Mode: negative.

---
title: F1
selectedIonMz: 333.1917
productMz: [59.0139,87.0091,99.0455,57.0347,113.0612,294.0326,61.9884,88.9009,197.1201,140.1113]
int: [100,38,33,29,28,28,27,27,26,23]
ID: Ion formula probably C16H29O7-. This scan alone may not settle the call. Estimated probability 0.84. The spectrum may be mixed. Retention time: 3.1 min. CE 30.
Peak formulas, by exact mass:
- 57.0347: C3H5O-
- 59.0139: C2H3O2-
- 87.0091: C3H3O3-
- 99.0455: C5H7O2-
- 113.0612: C6H9O2-

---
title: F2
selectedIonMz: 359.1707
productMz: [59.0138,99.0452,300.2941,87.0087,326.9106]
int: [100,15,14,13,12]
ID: Ion formula probably C17H27O8-. Estimated probability 0.86. Retention time: 3.1 min. CE 30.
Peak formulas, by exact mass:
- 59.0138: C2H3O2-
- 87.0087: C3H3O3-
- 99.0452: C5H7O2-

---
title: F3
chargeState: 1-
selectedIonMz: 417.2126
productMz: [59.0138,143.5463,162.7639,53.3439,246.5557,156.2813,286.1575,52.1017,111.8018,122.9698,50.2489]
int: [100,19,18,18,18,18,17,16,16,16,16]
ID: Composition C20H33O9-; not identified further. This scan alone may not settle the call. Some main peaks are unassigned, so the spectrum may be mixed. The spectrum may be mixed. Retention time: 3.1 min. CE 30.

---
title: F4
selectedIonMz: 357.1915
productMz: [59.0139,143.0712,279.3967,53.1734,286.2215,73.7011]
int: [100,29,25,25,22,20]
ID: Composition C18H29O7-; not identified further. Estimated probability 0.92. The spectrum may be mixed. Retention time: 3.1 min. CE 30.
Peak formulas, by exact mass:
- 59.0139: C2H3O2-
- 143.0712: C7H11O3-

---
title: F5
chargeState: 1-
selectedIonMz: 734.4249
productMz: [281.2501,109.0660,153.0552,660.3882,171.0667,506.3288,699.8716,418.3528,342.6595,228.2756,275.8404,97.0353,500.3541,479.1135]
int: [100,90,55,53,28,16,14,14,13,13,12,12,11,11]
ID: Not annotated. Retention time: 3.1 min. CE 30.

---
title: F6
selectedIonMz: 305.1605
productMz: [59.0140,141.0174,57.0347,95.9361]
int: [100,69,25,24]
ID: Ion formula probably C14H25O7-. This scan alone may not settle the call. Estimated probability 0.83. The spectrum may be mixed. Retention time: 3.1 min. CE 30.
Peak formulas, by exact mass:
- 57.0347: C3H5O-
- 59.0140: C2H3O2-

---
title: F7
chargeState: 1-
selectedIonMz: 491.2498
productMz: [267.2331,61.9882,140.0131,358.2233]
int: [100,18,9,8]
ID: Composition C23H39O11-; not identified further. This scan alone may not settle the call. Estimated probability 0.90. The spectrum may be mixed. Retention time: 3.1 min. CE 30.
Peak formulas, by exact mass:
- 267.2331: C17H31O2-

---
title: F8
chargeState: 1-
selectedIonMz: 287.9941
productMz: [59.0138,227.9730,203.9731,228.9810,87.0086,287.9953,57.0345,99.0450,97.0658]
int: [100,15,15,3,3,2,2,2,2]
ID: Losses from the precursor: C2H4O2 to 227.9730. Candidate ion formulas, none certain: C8H8N3O5P2- (score 0.62, explains 79%); C6H11NO8PS- (score 0.33, explains 90%). The first would be C8H9N3O5P2 as [M-H]-. Assuming C8H8N3O5P2-: peaks explained: 227.9730 C6H4N3O3P2-, 203.9731 C4H4N3O3P2-, 59.0138 C2H3O2-. Retention time: 3.1 min. CE 30.

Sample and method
Organism or sample type: Caenorhabditis elegans
MS platform: Thermo Orbitrap ID-X Tribrid
Genotype: osm-8(dr170) mutant
Material: whole worms (day 1 adults)
Time: day 1 adult
Method: negative mode lipidomics, C18
Medium: NGM plates with OP50, 51 mM NaCl
Run details: sample source: C.Elegans tissue
Data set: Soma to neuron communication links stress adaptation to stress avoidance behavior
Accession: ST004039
